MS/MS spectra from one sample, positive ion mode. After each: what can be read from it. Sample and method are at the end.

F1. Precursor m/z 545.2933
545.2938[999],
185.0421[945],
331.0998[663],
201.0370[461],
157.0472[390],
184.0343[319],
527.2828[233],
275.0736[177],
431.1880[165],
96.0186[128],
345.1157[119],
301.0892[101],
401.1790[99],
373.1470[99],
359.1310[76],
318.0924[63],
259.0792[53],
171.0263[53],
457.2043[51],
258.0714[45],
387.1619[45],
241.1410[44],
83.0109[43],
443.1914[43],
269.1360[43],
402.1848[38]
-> Tentative formulas, best first: C25H46NaO11+ 0.68. If right, neutral C25H46O11, [M+Na]+. Under C25H46NaO11+: peaks explained: 527.2828 C25H44NaO10+, 457.2043 C20H34NaO10+, 443.1914 C19H32NaO10+, 401.1790 C17H30NaO9+, 373.1470 C15H26NaO9+, 345.1157 C13H22NaO9+, 331.0998 C12H20NaO9+, 301.0892 C11H18NaO8+, 275.0736 C9H16NaO8+, 269.1360 C12H22NaO5+, 259.0792 C9H16NaO7+, 241.1410 C11H22NaO4+, 201.0370 C6H10NaO6+, 185.0421 C6H10NaO5+, 171.0263 C5H8NaO5+, 157.0472 C5H10NaO4+, 83.0109 C2H4NaO2+. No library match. RT = 8.7 min

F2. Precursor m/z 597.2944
353.2685[999] = C21H37O4+,
279.2318[572] = C18H31O2+,
81.0705[490] = C6H9+,
95.0860[442] = C7H11+,
67.0549[267] = C5H7+,
121.1018[249] = C9H13+,
109.1015[239] = C8H13+,
69.0705[225] = C5H9+,
93.0701[215] = C7H9+,
135.1170[206] = C10H15+,
261.2218[197] = C18H29O+,
579.2833[188] = C27H47O11S+ (loss of H2O),
153.1271[185] = C10H17O+,
83.0860[178] = C6H11+,
107.0858[177] = C8H11+,
109.0288[171] = C6H5O2+,
563.2874[162],
111.0442[157] = C6H7O2+,
123.1168[127] = C9H15+,
125.0962[125] = C8H13O+,
149.1325[123] = C11H17+,
73.0290[119] = C3H5O2+,
141.1274[117] = C9H17O+,
233.2262[113] = C17H29+,
133.1011[112] = C10H13+,
97.0651[109] = C6H9O+,
127.0390[108] = C6H7O3+,
84.0449[106]
-> Best ion formula, uncertain: C27H49O12S+. Another ion of the same compound would help confirm this. Estimated probability 0.77. RT = 9.1 min

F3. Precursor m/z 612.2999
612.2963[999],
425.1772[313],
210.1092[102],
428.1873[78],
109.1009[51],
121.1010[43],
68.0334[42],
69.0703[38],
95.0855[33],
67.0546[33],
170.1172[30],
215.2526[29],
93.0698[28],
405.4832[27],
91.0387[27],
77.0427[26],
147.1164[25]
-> Low-mass fragments fit 121.1010 C9H13+, 95.0855 C7H11+, 93.0698 C7H9+, 69.0703 C5H9+, 67.0546 C5H7+. No confident formula. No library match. RT = 9.2 min

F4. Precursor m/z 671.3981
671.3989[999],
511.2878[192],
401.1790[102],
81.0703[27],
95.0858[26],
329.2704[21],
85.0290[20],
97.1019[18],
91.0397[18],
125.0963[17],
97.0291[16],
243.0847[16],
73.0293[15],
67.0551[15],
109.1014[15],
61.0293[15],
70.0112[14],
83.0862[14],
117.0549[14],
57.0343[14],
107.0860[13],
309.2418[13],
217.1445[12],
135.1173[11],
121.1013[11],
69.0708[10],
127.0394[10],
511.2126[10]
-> Low-mass fragments fit 135.1173 C10H15+, 127.0394 C6H7O3+, 125.0963 C8H13O+, 121.1013 C9H13+, 117.0549 C5H9O3+, 109.1014 C8H13+, 107.0860 C8H11+, 97.1019 C7H13+, 97.0291 C5H5O2+, 95.0858 C7H11+, 91.0397 C3H7O3+, 85.0290 C4H5O2+, 83.0862 C6H11+, 81.0703 C6H9+. Tentative formulas, best first: C33H60NaO12+ 0.10. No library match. RT = 9.3 min

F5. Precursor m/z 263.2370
81.0704[999] = C6H9+,
95.0859[917] = C7H11+,
109.1014[716] = C8H13+,
245.2268[576] = C18H29+ (loss of H2O),
67.0549[535] = C5H7+,
121.1014[495] = C9H13+,
123.1169[416] = C9H15+,
133.1011[390] = C10H13+,
107.0860[385] = C8H11+,
147.1173[373] = C11H15+,
93.0703[335] = C7H9+,
135.1171[318] = C10H15+,
119.0856[291] = C9H11+,
69.0704[268] = C5H9+,
57.0707[244] = C4H9+,
79.0548[239] = C6H7+,
161.1326[231] = C12H17+,
149.1320[199] = C11H17+,
163.1488[186] = C12H19+,
83.0862[181] = C6H11+,
105.0704[178] = C8H9+,
97.1017[174] = C7H13+,
91.0550[169] = C7H7+,
135.0809[165] = C9H11O+,
175.1126[158],
55.0551[151] = C4H7+,
97.0653[150] = C6H9O+,
71.0863[146] = C5H11+
-> Ion formula C18H31O+; adduct and structure open. Likely class: Fatty Acyls. Estimated probability 1.00. RT = 9.3 min

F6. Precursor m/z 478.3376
478.3376[999] = C24H48NO8+ precursor,
284.2946[920],
60.0451[706] = C2H6NO+,
302.3055[512] = C18H40NO2+,
326.3052[267],
460.3260[260],
367.3082[187],
95.0859[145] = C7H11+,
102.0553[141] = C4H8NO2+,
266.2837[131],
81.0704[131] = C6H9+,
442.3159[128],
344.3163[126] = C20H42NO3+,
254.2837[110],
83.0860[98] = C6H11+,
97.1016[91] = C7H13+,
109.1015[84] = C8H13+,
141.0183[81] = C6H5O4+,
308.2934[72],
158.0450[72] = C6H8NO4+,
85.0290[69] = C4H5O2+,
67.0550[66] = C5H7+,
69.0705[59] = C5H9+,
113.0235[53] = C5H5O3+,
97.0288[50] = C5H5O2+,
240.2692[45] = C16H34N+,
72.0450[45] = C3H6NO+,
424.3051[44]
-> Likely formula C24H47NO8 ([M+H]+, ion C24H48NO8+). Estimated probability 0.96. RT = 9.4 min

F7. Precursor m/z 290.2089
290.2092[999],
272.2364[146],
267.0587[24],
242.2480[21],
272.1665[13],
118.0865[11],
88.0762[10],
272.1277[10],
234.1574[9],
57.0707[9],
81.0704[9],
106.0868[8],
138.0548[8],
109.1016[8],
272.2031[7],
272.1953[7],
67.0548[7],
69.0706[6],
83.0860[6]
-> Low-mass fragments fit 118.0865 C5H12NO2+, 109.1016 C8H13+, 106.0868 C4H12NO2+, 88.0762 C4H10NO+, 81.0704 C6H9+. No confident formula. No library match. RT = 9.4 min

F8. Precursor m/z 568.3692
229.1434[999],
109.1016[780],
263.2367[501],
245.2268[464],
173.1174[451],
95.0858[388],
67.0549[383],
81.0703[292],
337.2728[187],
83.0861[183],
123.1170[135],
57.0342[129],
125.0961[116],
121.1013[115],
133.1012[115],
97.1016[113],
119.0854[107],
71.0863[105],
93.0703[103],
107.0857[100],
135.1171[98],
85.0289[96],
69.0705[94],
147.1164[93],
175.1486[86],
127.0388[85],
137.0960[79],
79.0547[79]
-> Low-mass fragments fit 173.1174 C9H17O3+, 137.0960 C9H13O+, 135.1171 C10H15+, 133.1012 C10H13+, 127.0388 C6H7O3+, 125.0961 C8H13O+, 123.1170 C9H15+, 121.1013 C9H13+, 119.0854 C9H11+, 109.1016 C8H13+, 107.0857 C8H11+, 97.1016 C7H13+, 95.0858 C7H11+, 93.0703 C7H9+, 85.0289 C4H5O2+, 83.0861 C6H11+, 81.0703 C6H9+, 79.0547 C6H7+, 71.0863 C5H11+, 69.0705 C5H9+, 67.0549 C5H7+. No confident formula. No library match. RT = 9.5 min

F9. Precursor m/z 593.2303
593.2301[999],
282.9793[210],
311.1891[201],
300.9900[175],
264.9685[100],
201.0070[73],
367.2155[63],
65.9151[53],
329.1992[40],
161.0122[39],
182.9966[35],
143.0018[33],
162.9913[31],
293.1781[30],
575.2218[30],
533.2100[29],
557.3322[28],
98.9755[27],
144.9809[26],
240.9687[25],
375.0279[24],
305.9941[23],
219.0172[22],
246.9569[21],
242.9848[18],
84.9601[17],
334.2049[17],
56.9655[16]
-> Mass differences fit H2O to 575.2218, C2H4O2 to 533.2100. No confident formula. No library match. RT = 9.6 min

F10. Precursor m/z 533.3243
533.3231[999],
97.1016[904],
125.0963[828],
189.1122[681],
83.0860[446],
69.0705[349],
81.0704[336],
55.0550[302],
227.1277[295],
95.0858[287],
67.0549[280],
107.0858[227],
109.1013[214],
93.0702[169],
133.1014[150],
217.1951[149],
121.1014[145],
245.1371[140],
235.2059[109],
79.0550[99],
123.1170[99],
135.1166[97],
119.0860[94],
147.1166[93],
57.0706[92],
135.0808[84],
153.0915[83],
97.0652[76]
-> Low-mass fragments fit 153.0915 C9H13O2+, 135.0808 C9H11O+, 133.1014 C10H13+, 125.0963 C8H13O+, 123.1170 C9H15+, 121.1014 C9H13+, 119.0860 C9H11+, 109.1013 C8H13+, 107.0858 C8H11+, 97.1016 C7H13+, 97.0652 C6H9O+, 95.0858 C7H11+, 93.0702 C7H9+, 83.0860 C6H11+, 81.0704 C6H9+, 79.0550 C6H7+, 69.0705 C5H9+, 67.0549 C5H7+. Tentative formulas, best first: C34H45O5+ 0.10. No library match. RT = 9.7 min

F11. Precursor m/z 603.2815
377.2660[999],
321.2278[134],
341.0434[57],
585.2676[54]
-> Best ion formula, uncertain: C27H48NaO11S+. RT = 9.9 min

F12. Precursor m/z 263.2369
263.2365[999] = C18H31O+ precursor,
81.0704[883] = C6H9+,
95.0860[858] = C7H11+,
109.1015[549] = C8H13+,
245.2265[512] = C18H29+ (loss of H2O),
67.0549[497] = C5H7+,
123.1170[321] = C9H15+,
121.1014[284] = C9H13+,
133.1012[242] = C10H13+,
93.0704[228] = C7H9+,
161.1323[217] = C12H17+,
147.1170[201] = C11H15+,
57.0707[171] = C4H9+,
135.1171[168] = C10H15+,
119.0857[167] = C9H11+,
149.1327[167] = C11H17+,
107.0859[166] = C8H11+,
83.0861[162] = C6H11+,
175.1483[153] = C13H19+ (loss of C5H12O),
69.0705[138] = C5H9+,
97.1016[128] = C7H13+,
151.1481[118] = C11H19+,
165.1637[117] = C12H21+ (loss of C6H10O),
163.1485[117] = C12H19+,
71.0862[113] = C5H11+,
137.1326[110] = C10H17+,
105.0704[100] = C8H9+,
79.0548[95] = C6H7+
-> Ion formula C18H31O+; adduct and structure open. Likely class: Fatty Acyls. Estimated probability 1.00. RT = 10.3 min

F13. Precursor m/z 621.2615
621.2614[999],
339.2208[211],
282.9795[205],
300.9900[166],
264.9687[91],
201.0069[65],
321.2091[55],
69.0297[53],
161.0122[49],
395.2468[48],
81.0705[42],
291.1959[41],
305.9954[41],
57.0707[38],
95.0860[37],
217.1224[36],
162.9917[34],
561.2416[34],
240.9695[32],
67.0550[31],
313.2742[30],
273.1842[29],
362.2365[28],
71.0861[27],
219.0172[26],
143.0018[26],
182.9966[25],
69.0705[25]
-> Mass differences fit C2H4O2 to 561.2416. Low-mass fragments fit 95.0860 C7H11+, 81.0705 C6H9+, 71.0861 C5H11+, 69.0705 C5H9+. No confident formula. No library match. RT = 10.4 min

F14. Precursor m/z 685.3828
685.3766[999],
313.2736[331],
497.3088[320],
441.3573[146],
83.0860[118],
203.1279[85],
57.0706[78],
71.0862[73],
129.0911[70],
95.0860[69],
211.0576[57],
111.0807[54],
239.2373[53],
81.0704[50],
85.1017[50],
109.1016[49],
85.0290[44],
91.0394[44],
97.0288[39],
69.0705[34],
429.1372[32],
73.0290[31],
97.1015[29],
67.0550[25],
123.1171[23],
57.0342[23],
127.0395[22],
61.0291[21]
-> Low-mass fragments fit 129.0911 C7H13O2+, 127.0395 C6H7O3+, 123.1171 C9H15+, 111.0807 C7H11O+, 109.1016 C8H13+, 97.1015 C7H13+, 97.0288 C5H5O2+, 95.0860 C7H11+, 91.0394 C3H7O3+, 85.1017 C6H13+, 85.0290 C4H5O2+, 83.0860 C6H11+, 81.0704 C6H9+, 73.0290 C3H5O2+, 71.0862 C5H11+, 69.0705 C5H9+. No confident formula. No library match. RT = 10.6 min

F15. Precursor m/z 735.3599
509.3451[999],
311.2580[435] = C19H35O3+,
312.2614[364],
538.3825[297],
245.1383[199] = C12H21O5+,
301.1646[195] = C15H25O6+,
197.0785[188] = C8H14NaO4+,
302.1681[128],
271.1154[113],
121.1015[109] = C9H13+,
246.1414[96],
537.3795[94] = C31H53O7+,
313.2725[77],
81.0703[70] = C6H9+,
163.1121[64] = C11H15O+,
95.0860[64] = C7H11+,
135.1169[61] = C10H15+,
83.0862[59] = C6H11+,
139.1116[57] = C9H15O+,
69.0706[55] = C5H9+,
227.1277[53] = C12H19O4+,
497.1264[41]
-> A weak lead: SQDG 24:1;O2, C33H60O14S, [M+Na]+. Another ion of the same compound would help confirm this. Estimated probability 0.81. RT = 10.6 min

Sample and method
Source given for the study: environmental samples
Method: laboratory 7
Extract: PPL solid-phase extraction
Material: algae extract
Study: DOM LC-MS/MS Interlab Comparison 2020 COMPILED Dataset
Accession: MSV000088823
